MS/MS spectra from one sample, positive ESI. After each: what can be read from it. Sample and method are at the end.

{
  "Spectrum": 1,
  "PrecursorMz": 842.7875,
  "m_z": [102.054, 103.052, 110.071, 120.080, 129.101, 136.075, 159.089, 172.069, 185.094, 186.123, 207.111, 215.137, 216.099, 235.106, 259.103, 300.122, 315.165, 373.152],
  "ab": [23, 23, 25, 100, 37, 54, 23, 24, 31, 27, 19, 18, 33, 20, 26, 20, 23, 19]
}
Small ions: 102.054 C4H8NO2+. No confident formula. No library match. It comes off at 401 s.

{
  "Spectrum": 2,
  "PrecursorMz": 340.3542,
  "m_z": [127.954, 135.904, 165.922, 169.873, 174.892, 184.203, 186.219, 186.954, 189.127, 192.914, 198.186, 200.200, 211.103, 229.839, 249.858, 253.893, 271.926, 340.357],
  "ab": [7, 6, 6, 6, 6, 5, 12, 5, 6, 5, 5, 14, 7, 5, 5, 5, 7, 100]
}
Ion formula C22H46NO+; adduct and structure open. A better scan would help confirm this. It comes off at 493 s.

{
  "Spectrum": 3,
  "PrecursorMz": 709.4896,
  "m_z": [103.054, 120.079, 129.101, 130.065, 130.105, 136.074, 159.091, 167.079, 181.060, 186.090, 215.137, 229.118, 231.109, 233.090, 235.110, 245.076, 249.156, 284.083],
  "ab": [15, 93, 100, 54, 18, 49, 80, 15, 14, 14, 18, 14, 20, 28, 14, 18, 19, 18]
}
Small ions: 130.065 C9H8N+, 103.054 C8H7+. Possible markers: 130.065 (indole methylene). No confident formula. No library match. It comes off at 362 s.

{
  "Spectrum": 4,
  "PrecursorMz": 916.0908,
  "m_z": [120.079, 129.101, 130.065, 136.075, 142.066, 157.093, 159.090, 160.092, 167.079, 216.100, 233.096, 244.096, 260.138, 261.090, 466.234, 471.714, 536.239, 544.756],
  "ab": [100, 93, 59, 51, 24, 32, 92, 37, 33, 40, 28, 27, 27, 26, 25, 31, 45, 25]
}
Small ions: 130.065 C9H8N+. Possible markers: 130.065 (indole methylene). No confident formula. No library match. It comes off at 358 s.

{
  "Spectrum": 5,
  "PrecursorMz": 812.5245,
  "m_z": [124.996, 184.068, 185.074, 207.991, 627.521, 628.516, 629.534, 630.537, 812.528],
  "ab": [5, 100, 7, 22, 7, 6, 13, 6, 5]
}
Ion formula probably C47H75NO8P+. Much of the strong signal is not assigned to this ion. It comes off at 783 s.

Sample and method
Source: Homo sapiens
Mass spectrometer: maXis
Material: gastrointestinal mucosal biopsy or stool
Method: aqueous extract, maXis
Project: Human dataset
Tags: Human, Gastrointestinal tract
Accession: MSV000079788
